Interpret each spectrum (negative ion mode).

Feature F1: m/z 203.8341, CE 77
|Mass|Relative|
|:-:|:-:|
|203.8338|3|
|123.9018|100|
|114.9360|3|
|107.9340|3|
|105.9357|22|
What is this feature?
Likely inorganic or metal-containing ion. Estimated probability 0.80. Observed at 369 s.

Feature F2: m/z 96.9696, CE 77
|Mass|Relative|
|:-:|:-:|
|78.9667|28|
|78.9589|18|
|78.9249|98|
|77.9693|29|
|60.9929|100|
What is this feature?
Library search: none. Formula: undetermined. Mass differences fit H2O to 78.9589, HCl to 60.9929. Observed at 369 s.

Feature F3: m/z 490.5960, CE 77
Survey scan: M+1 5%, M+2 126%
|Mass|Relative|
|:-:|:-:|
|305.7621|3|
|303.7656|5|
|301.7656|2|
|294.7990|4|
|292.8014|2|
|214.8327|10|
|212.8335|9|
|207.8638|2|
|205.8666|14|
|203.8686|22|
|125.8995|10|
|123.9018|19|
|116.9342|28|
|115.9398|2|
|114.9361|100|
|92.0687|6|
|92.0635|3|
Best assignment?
Likely inorganic or metal-containing ion. Estimated probability 0.80. Observed at 367 s.

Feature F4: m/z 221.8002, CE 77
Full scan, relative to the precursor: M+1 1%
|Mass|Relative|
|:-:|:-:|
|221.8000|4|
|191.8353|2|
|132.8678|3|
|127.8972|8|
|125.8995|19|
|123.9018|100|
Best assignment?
Likely inorganic or metal-containing ion. Estimated probability 0.80. Observed at 366 s.

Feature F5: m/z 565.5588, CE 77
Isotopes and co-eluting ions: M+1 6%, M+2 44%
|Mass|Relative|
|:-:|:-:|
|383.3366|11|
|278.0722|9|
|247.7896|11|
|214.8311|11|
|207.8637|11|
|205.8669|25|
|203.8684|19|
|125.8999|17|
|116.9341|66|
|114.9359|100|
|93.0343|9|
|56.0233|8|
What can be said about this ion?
Likely inorganic or metal-containing ion. Estimated probability 0.80. Observed at 368 s.

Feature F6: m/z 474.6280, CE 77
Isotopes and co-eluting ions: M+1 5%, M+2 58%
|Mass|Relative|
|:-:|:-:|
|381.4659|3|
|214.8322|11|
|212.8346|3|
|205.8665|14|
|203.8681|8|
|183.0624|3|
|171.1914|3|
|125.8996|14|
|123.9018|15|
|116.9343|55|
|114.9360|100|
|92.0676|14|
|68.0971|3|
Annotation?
Likely inorganic or metal-containing ion. Estimated probability 0.80. Observed at 363 s.

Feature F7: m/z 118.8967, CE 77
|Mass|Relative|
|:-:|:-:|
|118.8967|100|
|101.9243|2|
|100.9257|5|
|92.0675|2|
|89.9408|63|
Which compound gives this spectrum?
Likely inorganic or metal-containing ion. Estimated probability 0.80. Observed at 365 s.

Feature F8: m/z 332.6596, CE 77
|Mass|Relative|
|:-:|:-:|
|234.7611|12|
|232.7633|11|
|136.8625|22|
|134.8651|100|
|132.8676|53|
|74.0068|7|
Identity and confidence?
Likely inorganic or metal-containing ion. Estimated probability 0.80. Observed at 362 s.

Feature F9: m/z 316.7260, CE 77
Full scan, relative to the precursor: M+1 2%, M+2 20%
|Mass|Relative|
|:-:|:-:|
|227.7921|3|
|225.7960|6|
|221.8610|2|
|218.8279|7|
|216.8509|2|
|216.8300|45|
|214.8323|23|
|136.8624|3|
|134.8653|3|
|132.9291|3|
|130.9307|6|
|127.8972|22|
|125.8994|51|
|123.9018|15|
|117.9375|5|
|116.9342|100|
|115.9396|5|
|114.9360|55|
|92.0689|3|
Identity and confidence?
Likely inorganic or metal-containing ion. Estimated probability 0.80. Observed at 366 s.

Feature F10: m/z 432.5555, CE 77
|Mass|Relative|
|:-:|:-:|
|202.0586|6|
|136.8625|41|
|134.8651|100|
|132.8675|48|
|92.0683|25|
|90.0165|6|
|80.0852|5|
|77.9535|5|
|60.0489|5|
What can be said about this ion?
Likely inorganic or metal-containing ion. Estimated probability 0.80. Observed at 367 s.

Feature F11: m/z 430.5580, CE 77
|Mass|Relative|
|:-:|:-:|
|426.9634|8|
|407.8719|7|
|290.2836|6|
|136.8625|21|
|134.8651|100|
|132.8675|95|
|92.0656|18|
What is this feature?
Likely inorganic or metal-containing ion. Estimated probability 0.80. Observed at 367 s.

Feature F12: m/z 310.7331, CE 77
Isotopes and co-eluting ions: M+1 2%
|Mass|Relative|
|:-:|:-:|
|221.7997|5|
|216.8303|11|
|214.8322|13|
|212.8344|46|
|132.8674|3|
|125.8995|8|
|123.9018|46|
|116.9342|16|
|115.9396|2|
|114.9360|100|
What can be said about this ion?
Likely inorganic or metal-containing ion. Estimated probability 0.80. Observed at 366 s.

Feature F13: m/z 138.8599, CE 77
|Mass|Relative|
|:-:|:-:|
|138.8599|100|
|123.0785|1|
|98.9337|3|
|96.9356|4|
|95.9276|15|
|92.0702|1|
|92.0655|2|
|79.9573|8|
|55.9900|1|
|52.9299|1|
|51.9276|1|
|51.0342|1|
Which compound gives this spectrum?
Likely inorganic or metal-containing ion. Estimated probability 0.80. Observed at 365 s.

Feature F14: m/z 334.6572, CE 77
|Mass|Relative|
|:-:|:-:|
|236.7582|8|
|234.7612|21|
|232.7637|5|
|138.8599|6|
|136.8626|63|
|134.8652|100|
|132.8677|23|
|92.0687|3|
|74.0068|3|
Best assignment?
Likely inorganic or metal-containing ion. Estimated probability 0.80. Observed at 362 s.

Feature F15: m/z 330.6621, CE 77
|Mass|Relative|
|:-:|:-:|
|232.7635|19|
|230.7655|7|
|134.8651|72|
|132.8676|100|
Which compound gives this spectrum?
Likely inorganic or metal-containing ion. Estimated probability 0.80. Observed at 362 s.

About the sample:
Mass spectrometer: Thermo Q Exactive Orbitrap
Study design: Ovarian cancer cell lines OVCAR-5 and CaOV3 and their carboplatin-resistant derivatives were compared by untargeted metabolomics to find features of chemoresistance. Media-only controls, extraction blanks and pooled QCs were also run.
Preparation in this study: Cells quenched with liquid nitrogen, extracted with ice-cold methanol by freeze/thaw cycles, dried and resuspended. ZIC-pHILIC HILIC on Dionex 3000 with Q Exactive Orbitrap, positive/negative polarity switching, full scan.
Method: MS/MS negative mode
Run type: pooled QC
This injection: material: Cultured cells; chromatography: HILIC; SeQuant ZIC-pHILIC (150 x 4.2 mm, 5 um)
Dataset: Chemoresistant Cancer Cell Lines are Characterized by Migratory, Amino Acid Metabolism, Protein Catabolism and IFN1 Signalling Perturbations
